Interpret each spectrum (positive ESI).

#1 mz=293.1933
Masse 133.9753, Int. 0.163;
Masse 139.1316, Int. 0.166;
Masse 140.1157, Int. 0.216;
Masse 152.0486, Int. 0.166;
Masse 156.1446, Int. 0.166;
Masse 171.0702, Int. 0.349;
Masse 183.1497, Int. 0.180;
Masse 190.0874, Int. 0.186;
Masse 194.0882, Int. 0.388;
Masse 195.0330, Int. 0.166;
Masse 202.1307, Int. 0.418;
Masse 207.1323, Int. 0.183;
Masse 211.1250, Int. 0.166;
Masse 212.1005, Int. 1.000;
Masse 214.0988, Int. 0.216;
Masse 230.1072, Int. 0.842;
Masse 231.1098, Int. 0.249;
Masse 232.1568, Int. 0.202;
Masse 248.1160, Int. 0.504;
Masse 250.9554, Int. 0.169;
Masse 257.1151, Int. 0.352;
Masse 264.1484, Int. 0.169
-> Neutral losses: C3H9NO2 to 202.1307. Retention time: 4.2 min.

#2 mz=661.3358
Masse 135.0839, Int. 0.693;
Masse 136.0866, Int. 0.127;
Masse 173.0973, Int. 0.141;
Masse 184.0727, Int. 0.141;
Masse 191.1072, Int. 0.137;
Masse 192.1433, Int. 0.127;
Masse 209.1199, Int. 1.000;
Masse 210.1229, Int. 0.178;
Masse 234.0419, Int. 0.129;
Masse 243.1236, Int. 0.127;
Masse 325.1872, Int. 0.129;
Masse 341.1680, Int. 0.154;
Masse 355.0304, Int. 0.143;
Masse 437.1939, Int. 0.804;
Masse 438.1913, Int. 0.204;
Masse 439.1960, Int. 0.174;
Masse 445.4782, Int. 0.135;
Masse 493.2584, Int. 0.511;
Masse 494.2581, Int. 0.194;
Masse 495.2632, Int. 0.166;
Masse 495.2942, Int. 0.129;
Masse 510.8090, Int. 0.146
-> Best ion formula, uncertain: C39H49O9+. A better scan would help confirm this. Much of the strong signal is not assigned to this ion. Retention time: 6.2 min.

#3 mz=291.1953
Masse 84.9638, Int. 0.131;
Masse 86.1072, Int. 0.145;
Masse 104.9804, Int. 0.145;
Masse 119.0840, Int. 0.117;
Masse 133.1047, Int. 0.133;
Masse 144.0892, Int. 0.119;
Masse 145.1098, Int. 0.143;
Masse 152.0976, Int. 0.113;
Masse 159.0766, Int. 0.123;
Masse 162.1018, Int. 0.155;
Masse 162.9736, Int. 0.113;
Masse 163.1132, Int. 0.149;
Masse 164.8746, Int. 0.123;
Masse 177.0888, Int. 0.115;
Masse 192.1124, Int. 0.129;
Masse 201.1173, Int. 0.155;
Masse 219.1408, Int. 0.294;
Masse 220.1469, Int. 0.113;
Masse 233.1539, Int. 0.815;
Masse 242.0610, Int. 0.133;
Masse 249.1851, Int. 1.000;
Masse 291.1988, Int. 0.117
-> Composition C18H27O3+; not identified further. Much of the strong signal is not assigned to this ion. Retention time: 6.7 min.

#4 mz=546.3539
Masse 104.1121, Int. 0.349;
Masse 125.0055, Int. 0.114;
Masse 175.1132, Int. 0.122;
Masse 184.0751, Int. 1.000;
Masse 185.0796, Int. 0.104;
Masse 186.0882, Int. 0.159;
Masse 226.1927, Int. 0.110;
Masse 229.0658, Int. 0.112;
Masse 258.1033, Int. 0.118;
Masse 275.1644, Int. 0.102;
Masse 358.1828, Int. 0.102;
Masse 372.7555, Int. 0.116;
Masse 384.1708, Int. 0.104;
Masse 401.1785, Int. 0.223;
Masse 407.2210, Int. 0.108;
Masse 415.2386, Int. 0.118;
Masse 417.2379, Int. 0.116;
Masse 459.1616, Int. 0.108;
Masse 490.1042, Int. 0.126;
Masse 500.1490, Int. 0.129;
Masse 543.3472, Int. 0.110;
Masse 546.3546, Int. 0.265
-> C28H53NO7P+; most likely C28H52NO7P as [M+H]+. No structure assigned. Retention time: 6.9 min.
Annotated peaks: 546.3546: precursor | 417.2379: C21H38O6P+ | 415.2386: C25H36O3P+ | 407.2210: C19H36O7P+ | 275.1644: C17H23O3+ | 186.0882: C5H17NO4P+ | 184.0751: C12H10NO+

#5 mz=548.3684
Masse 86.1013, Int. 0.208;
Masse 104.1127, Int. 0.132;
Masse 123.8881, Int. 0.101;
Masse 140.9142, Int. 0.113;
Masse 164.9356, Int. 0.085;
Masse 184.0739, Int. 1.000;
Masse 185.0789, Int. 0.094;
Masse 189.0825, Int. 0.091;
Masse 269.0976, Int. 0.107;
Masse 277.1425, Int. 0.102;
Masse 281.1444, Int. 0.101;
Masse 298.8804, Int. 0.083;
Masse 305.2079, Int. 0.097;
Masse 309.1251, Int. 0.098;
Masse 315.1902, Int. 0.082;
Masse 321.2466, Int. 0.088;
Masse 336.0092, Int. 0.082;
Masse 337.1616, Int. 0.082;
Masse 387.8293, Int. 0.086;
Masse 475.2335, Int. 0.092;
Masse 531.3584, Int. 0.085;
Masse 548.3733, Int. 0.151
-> Best ion formula, uncertain: C28H55NO7P+. Retention time: 7.2 min.
Annotated peaks: 548.3733: precursor | 277.1425: C16H21O4+ | 184.0739: C5H15NO4P+

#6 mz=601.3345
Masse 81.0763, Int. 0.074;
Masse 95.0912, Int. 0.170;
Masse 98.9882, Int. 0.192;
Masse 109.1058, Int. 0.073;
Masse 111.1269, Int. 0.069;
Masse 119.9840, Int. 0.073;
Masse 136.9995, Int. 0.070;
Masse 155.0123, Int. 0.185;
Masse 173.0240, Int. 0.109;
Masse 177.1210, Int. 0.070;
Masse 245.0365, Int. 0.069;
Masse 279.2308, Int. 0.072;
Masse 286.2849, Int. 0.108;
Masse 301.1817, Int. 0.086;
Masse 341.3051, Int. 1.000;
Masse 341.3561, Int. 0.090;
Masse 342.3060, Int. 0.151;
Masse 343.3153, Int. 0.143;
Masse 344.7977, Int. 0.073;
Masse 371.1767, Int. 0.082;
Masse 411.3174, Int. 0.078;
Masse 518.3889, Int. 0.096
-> Tentatively the lipid LPI 18:0 (C27H53O12P, [M+H]+). Retention time: 7.3 min.
Annotated peaks: 341.3051: C21H41O3+ | 301.1817: C19H25O3+ | 279.2308: C18H31O2+ | 245.0365: C13H10O3P+ | 136.9995: C3H6O4P+

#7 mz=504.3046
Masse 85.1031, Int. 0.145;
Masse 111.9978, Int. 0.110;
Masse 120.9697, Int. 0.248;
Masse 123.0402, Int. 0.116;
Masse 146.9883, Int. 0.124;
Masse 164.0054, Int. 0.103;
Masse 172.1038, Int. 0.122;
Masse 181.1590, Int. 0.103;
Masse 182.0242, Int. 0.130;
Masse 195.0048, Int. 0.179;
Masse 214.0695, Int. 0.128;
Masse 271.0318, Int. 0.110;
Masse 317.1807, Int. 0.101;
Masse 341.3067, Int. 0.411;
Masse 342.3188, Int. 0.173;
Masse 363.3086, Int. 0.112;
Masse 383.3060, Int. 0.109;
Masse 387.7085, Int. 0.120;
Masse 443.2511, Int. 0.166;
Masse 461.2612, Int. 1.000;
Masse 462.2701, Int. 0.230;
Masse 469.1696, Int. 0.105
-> Probably LPE 18:0, C23H48NO7P, as [M+Na]+. Retention time: 7.5 min.
Annotated peaks: 461.2612: C21H43NaO7P+ (C2H5N lost) | 443.2511: C21H41NaO6P+ (C2H7NO lost) | 341.3067: C21H41O3+ | 181.1590: C12H21O+

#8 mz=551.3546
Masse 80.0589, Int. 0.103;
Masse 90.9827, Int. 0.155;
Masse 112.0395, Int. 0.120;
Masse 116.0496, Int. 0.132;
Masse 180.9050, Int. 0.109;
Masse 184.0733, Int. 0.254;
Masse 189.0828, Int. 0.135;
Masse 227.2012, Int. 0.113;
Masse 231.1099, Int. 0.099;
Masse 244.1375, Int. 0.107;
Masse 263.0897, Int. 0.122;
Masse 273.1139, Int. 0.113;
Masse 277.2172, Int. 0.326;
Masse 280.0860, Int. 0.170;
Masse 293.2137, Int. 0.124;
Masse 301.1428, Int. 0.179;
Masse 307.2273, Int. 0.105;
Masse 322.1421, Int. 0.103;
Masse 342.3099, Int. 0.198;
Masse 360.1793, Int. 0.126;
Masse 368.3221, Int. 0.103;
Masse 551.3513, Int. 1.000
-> Low-mass fragments fit 116.0496 C8H6N+, 112.0395 C5H6NO2+. Retention time: 7.5 min.

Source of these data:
Sample origin: Mus musculus
Mass spectrometer: maXis
Preparation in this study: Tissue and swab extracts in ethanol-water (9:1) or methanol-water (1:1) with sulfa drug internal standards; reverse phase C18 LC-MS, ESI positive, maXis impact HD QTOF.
This injection: sex: female; health: healthy; extract: ethanol-water (9:1); method: extraction ethanol-water (9:1); C18 positive ESI; genotype: specific pathogen free
Title: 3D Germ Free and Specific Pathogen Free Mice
